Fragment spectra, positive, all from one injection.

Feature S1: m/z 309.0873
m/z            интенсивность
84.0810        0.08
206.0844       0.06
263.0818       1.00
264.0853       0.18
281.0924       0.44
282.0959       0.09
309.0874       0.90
Likely Flazin, O=C(O)c1cc2c([nH]c3ccccc32)c(-c2ccc(CO)o2)n1 (C17H12N2O4, [M+H]+). Eluted at 194 s.
Possible structures for C17H12N2O4 [M+H]+ (probability): Flazin, O=C(O)c1cc2c([nH]c3ccccc32)c(-c2ccc(CO)o2)n1, p=74%; something else, p=26%
Peak assignments: 263.0818 C16H11N2O2+ loss of CH2O2; 281.0924 C16H13N2O3+ loss of CO; 309.0874 C17H13N2O4+ (precursor)

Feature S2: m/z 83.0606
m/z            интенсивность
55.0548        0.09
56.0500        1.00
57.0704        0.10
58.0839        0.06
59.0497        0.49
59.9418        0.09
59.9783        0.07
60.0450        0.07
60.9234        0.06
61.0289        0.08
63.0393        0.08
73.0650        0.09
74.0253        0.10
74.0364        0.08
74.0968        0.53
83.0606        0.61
[M+H]+ of C4H6N2; best candidate, uncertain: Fomepizole, Cc1cn[nH]c1. Eluted at 191 s.

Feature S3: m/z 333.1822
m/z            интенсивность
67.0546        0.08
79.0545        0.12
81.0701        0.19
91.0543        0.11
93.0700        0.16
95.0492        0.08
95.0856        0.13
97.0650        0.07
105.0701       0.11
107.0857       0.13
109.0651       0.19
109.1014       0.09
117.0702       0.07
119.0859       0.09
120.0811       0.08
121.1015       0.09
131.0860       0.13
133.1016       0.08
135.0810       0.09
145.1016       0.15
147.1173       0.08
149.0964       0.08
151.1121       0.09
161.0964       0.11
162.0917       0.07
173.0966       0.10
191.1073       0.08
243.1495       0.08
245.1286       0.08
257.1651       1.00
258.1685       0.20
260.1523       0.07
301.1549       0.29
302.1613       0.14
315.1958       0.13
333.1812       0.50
Tentative composition C18H25N2O4+. Eluted at 196 s.
Peak assignments: 67.0546 C5H7+; 79.0545 C6H7+; 81.0701 C6H9+; 91.0543 C7H7+; 93.0700 C7H9+; 95.0492 C6H7O+; 95.0856 C7H11+; 97.0650 C6H9O+; 105.0701 C8H9+; 107.0857 C8H11+; 109.0651 C7H9O+; 109.1014 C8H13+; 117.0702 C9H9+; 119.0859 C9H11+; 120.0811 C8H10N+; 121.1015 C9H13+; 131.0860 C10H11+; 133.1016 C10H13+; 135.0810 C9H11O+; 145.1016 C11H13+; 147.1173 C11H15+; 149.0964 C10H13O+; 151.1121 C10H15O+; 161.0964 C11H13O+; 162.0917 C10H12NO+; 173.0966 C12H13O+; 191.1073 C12H15O2+; 243.1495 C15H19N2O+ loss of C3H6O3; 245.1286 C14H17N2O2+ loss of C4H8O2; 257.1651 C16H21N2O+ loss of C2H4O3; 301.1549 C17H21N2O3+ loss of CH4O; 333.1812 C18H25N2O4+ (precursor)

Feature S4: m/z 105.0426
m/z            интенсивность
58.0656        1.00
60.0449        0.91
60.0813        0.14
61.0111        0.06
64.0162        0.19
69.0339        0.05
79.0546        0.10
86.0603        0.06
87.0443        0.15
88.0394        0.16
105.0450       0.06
Ion formula C4H6N2Na+; adduct and structure open. Another ion of the same compound would help confirm this. Much of the strong signal is not assigned to this ion. Eluted at 196 s.

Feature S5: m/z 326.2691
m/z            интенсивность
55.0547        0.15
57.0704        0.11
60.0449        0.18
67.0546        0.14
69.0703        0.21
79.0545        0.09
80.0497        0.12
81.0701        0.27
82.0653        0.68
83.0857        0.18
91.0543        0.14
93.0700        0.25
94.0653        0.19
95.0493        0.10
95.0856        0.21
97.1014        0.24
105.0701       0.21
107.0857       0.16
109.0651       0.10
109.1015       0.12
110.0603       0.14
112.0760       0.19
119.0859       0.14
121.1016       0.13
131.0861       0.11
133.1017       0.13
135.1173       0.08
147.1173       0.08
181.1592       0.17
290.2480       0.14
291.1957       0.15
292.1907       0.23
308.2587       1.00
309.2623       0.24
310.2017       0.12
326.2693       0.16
Tentatively the lipid SPB 19:3;O3 (C19H35NO3, [M+H]+). Eluted at 195 s.
Peak assignments: 55.0547 C4H7+; 57.0704 C4H9+; 60.0449 C2H6NO+; 67.0546 C5H7+; 69.0703 C5H9+; 79.0545 C6H7+; 80.0497 C5H6N+; 81.0701 C6H9+; 82.0653 C5H8N+; 83.0857 C6H11+; 91.0543 C7H7+; 93.0700 C7H9+; 94.0653 C6H8N+; 95.0493 C6H7O+; 95.0856 C7H11+; 97.1014 C7H13+; 105.0701 C8H9+; 107.0857 C8H11+; 109.0651 C7H9O+; 109.1015 C8H13+; 110.0603 C6H8NO+; 112.0760 C6H10NO+; 119.0859 C9H11+; 121.1016 C9H13+; 131.0861 C10H11+; 133.1017 C10H13+; 135.1173 C10H15+; 147.1173 C11H15+; 181.1592 C12H21O+; 290.2480 C19H32NO+ loss of 2 H2O; 308.2587 C19H34NO2+ loss of H2O; 326.2693 C19H36NO3+ (precursor)

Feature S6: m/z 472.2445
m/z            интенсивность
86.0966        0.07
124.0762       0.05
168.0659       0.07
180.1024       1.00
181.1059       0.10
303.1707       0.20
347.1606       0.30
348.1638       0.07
Tentative composition C25H34N3O6+. The call may need more than this one scan. Eluted at 193 s.
Possible structures for C25H33N3O6 [M+H]+ (probability): O=C(C=Cc1ccc(O)c(O)c1)NCCCCNCCCNC(=O)CCc1ccc(O)c(O)c1, p=14%; NCCCCN(CCCNC(=O)CCc1ccc(O)c(O)c1)C(=O)C=Cc1ccc(O)c(O)c1 (in silico), p=3%; something else, p=83%
Peak assignments: 86.0966 C5H12N+; 124.0762 C7H10NO+; 168.0659 C8H10NO3+; 180.1024 C10H14NO2+; 303.1707 C17H23N2O3+; 347.1606 C18H23N2O5+

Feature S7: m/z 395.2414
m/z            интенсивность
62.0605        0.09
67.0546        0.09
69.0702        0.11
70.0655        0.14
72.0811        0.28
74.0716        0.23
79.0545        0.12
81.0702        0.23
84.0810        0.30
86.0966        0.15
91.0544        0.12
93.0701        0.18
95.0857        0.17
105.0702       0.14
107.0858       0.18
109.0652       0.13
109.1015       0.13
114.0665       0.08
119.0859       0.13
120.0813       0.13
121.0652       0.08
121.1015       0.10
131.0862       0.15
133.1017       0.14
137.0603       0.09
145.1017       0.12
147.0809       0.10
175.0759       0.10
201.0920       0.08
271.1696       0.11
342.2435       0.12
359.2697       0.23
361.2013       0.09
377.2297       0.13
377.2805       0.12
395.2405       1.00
Low-mass fragments fit 145.1017 C11H13+, 137.0603 C8H9O2+, 133.1017 C10H13+, 131.0862 C10H11+, 121.1015 C9H13+, 121.0652 C8H9O+, 120.0813 C8H10N+, 119.0859 C9H11+, 114.0665 C4H8N3O+, 109.1015 C8H13+, 109.0652 C7H9O+, 107.0858 C8H11+, 105.0702 C8H9+, 95.0857 C7H11+, 93.0701 C7H9+, 91.0544 C7H7+, 86.0966 C5H12N+, 84.0810 C5H10N+, 81.0702 C6H9+, 79.0545 C6H7+, 74.0716 C2H8N3+, 72.0811 C4H10N+, 70.0655 C4H8N+, 69.0702 C5H9+, 67.0546 C5H7+, 62.0605 C2H8NO+. No formula scored well. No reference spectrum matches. Eluted at 194 s.

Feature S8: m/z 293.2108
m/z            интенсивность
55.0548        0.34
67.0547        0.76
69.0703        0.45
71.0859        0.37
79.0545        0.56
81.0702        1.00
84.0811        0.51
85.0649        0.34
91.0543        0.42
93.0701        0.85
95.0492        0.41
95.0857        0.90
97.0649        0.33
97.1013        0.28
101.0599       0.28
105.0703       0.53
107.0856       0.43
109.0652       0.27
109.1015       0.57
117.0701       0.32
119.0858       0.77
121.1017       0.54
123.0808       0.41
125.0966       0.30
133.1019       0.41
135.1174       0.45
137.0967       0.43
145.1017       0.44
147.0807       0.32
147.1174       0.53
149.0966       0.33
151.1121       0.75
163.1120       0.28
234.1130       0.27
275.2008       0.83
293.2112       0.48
Neutral losses: H2O to 275.2008. Low-mass fragments fit 163.1120 C11H15O+, 151.1121 C10H15O+, 149.0966 C10H13O+, 147.1174 C11H15+, 145.1017 C11H13+, 137.0967 C9H13O+, 135.1174 C10H15+, 133.1019 C10H13+, 125.0966 C8H13O+, 123.0808 C8H11O+, 121.1017 C9H13+, 119.0858 C9H11+, 117.0701 C9H9+, 109.1015 C8H13+, 109.0652 C7H9O+, 107.0856 C8H11+, 105.0703 C8H9+, 101.0599 C5H9O2+, 97.1013 C7H13+, 97.0649 C6H9O+, 95.0857 C7H11+, 95.0492 C6H7O+, 93.0701 C7H9+, 91.0543 C7H7+, 85.0649 C5H9O+, 84.0811 C5H10N+, 81.0702 C6H9+, 79.0545 C6H7+, 71.0859 C5H11+, 69.0703 C5H9+, 67.0547 C5H7+, 55.0548 C4H7+. No formula scored well. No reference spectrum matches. Eluted at 189 s.

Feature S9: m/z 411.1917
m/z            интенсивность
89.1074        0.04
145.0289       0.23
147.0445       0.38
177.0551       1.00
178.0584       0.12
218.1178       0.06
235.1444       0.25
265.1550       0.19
Likely COc1cc(C=CC(=O)NCCCCNC(=O)C=Cc2ccc(O)cc2)ccc1O (C23H26N2O5, [M+H]+). Eluted at 187 s.
Possible structures for C23H26N2O5 [M+H]+ (probability): COc1cc(C=CC(=O)NCCCCNC(=O)C=Cc2ccc(O)cc2)ccc1O, p=72%; Coumaroyl feruloylputrescine, COc1cc(C=CC(=O)N(CCCCN)C(=O)C=Cc2ccc(O)cc2)ccc1O, p=4%; something else, p=24%
Peak assignments: 89.1074 C4H13N2+; 145.0289 C9H5O2+; 147.0445 C9H7O2+ coumaroyl acylium; 177.0551 C10H9O3+ feruloyl acylium; 218.1178 C13H16NO2+; 235.1444 C13H19N2O2+; 265.1550 C14H21N2O3+

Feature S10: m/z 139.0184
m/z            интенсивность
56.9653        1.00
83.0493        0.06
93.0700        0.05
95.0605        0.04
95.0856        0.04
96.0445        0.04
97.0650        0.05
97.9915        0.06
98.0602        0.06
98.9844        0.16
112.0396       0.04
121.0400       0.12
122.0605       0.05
Reads as inorganic or metal-containing ion. A better scan would help confirm this. Eluted at 190 s.

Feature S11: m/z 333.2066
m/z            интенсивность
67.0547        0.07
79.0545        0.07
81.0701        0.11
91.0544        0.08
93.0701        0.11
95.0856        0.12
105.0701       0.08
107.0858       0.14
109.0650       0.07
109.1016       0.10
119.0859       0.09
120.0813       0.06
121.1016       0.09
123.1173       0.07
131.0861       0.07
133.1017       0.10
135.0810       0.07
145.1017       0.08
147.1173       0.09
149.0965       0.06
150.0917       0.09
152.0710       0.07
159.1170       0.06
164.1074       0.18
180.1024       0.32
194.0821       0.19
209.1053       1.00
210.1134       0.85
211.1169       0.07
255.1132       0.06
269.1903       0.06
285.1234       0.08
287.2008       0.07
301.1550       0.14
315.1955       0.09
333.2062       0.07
Ion formula C20H29O4+; adduct and structure open. A better scan would help confirm this. Much of the strong signal is not assigned to this ion. Eluted at 187 s.

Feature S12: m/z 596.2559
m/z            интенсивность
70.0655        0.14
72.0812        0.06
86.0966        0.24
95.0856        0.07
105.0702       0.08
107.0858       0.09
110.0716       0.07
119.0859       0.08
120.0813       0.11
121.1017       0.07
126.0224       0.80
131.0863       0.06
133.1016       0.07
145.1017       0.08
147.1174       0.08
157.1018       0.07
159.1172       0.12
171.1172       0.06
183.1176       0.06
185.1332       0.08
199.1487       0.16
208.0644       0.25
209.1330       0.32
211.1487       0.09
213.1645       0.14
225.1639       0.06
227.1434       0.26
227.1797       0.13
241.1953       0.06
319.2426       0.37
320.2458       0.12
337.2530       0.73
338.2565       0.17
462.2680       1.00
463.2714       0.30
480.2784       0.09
Tentative composition C26H46NO10S2+. Eluted at 191 s.
Peak assignments: 70.0655 C4H8N+; 72.0812 C4H10N+; 86.0966 C5H12N+; 95.0856 C7H11+; 105.0702 C8H9+; 107.0858 C8H11+; 119.0859 C9H11+; 120.0813 C8H10N+; 121.1017 C9H13+; 126.0224 C2H8NO3S+; 131.0863 C10H11+; 133.1016 C10H13+; 145.1017 C11H13+; 147.1174 C11H15+; 157.1018 C12H13+; 159.1172 C12H15+; 171.1172 C13H15+; 183.1176 C14H15+; 185.1332 C14H17+; 199.1487 C15H19+; 208.0644 C7H14NO4S+; 209.1330 C16H17+; 211.1487 C16H19+; 213.1645 C16H21+; 225.1639 C17H21+; 227.1434 C16H19O+; 227.1797 C17H23+; 241.1953 C18H25+; 319.2426 C24H31+; 337.2530 C24H33O+

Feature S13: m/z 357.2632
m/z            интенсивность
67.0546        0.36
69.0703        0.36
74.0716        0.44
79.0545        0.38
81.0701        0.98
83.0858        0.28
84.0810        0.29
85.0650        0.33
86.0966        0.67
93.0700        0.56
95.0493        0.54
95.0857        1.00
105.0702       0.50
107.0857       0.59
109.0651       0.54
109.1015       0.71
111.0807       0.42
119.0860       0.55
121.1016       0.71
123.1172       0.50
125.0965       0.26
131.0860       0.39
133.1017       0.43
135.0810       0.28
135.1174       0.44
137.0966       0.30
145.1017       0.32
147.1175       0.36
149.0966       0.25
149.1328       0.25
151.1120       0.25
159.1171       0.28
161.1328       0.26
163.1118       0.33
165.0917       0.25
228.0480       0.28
Low-mass fragments fit 161.1328 C12H17+, 159.1171 C12H15+, 151.1120 C10H15O+, 149.1328 C11H17+, 149.0966 C10H13O+, 147.1175 C11H15+, 145.1017 C11H13+, 137.0966 C9H13O+, 135.1174 C10H15+, 135.0810 C9H11O+, 133.1017 C10H13+, 131.0860 C10H11+, 125.0965 C8H13O+, 123.1172 C9H15+, 121.1016 C9H13+, 119.0860 C9H11+, 111.0807 C7H11O+, 109.1015 C8H13+, 109.0651 C7H9O+, 107.0857 C8H11+, 105.0702 C8H9+, 95.0857 C7H11+, 95.0493 C6H7O+, 93.0700 C7H9+, 86.0966 C5H12N+, 85.0650 C5H9O+, 84.0810 C5H10N+, 83.0858 C6H11+, 81.0701 C6H9+, 79.0545 C6H7+, 74.0716 C2H8N3+, 69.0703 C5H9+, 67.0546 C5H7+. No formula scored well. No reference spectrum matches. Eluted at 187 s.

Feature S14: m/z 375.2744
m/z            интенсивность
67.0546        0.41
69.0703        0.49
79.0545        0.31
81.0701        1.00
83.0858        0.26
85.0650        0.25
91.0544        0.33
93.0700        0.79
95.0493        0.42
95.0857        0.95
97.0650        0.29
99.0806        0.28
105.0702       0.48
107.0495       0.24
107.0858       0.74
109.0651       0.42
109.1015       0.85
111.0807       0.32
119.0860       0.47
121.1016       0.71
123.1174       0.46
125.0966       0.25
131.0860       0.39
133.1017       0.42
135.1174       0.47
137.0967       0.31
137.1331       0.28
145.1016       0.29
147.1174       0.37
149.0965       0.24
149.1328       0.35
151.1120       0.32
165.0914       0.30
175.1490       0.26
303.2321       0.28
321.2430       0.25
Neutral losses: 3 H2O to 321.2430. Low-mass fragments fit 151.1120 C10H15O+, 149.1328 C11H17+, 149.0965 C10H13O+, 147.1174 C11H15+, 145.1016 C11H13+, 137.1331 C10H17+, 137.0967 C9H13O+, 135.1174 C10H15+, 133.1017 C10H13+, 131.0860 C10H11+, 125.0966 C8H13O+, 123.1174 C9H15+, 121.1016 C9H13+, 119.0860 C9H11+, 111.0807 C7H11O+, 109.1015 C8H13+, 109.0651 C7H9O+, 107.0858 C8H11+, 107.0495 C7H7O+, 105.0702 C8H9+, 99.0806 C6H11O+, 97.0650 C6H9O+, 95.0857 C7H11+, 95.0493 C6H7O+, 93.0700 C7H9+, 91.0544 C7H7+, 85.0650 C5H9O+, 83.0858 C6H11+, 81.0701 C6H9+, 79.0545 C6H7+, 69.0703 C5H9+, 67.0546 C5H7+. No formula scored well. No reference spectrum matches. Eluted at 195 s.

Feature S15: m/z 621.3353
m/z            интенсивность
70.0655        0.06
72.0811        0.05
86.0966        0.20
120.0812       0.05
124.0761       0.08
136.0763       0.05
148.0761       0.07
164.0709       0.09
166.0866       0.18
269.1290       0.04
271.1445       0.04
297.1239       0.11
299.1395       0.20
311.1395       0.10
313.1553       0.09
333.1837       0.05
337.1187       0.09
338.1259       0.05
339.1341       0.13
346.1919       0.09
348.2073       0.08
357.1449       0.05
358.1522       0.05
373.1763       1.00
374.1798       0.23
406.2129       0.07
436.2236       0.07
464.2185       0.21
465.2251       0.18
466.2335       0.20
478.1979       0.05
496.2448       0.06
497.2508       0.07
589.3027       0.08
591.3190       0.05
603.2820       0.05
Low-mass fragments fit 124.0761 C7H10NO+, 120.0812 C8H10N+, 86.0966 C5H12N+, 72.0811 C4H10N+, 70.0655 C4H8N+. No formula scored well. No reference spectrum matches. Eluted at 192 s.

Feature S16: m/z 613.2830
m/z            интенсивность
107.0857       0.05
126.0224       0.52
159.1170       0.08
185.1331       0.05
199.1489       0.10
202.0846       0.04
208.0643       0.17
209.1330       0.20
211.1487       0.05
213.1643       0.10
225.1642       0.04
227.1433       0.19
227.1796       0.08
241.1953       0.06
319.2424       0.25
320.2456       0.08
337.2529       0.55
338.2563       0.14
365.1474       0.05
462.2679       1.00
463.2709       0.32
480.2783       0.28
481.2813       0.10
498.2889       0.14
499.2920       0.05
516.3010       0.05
Ion formula C26H49N2O10S2+; adduct and structure open. Eluted at 193 s.
Peak assignments: 107.0857 C8H11+; 126.0224 C2H8NO3S+; 159.1170 C12H15+; 185.1331 C14H17+; 199.1489 C15H19+; 208.0643 C7H14NO4S+; 211.1487 C16H19+; 213.1643 C16H21+; 225.1642 C17H21+; 227.1433 C16H19O+; 227.1796 C17H23+; 241.1953 C18H25+; 365.1474 C16H29O5S2+; 516.3010 C26H46NO7S+ loss of H3NO3S

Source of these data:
Source: Mus musculus
Acquired on: Q-Exactive
This injection: material: feces
Project: assorted dataset
Keywords: hypoxia atherosclerosis sleep apnea
Repository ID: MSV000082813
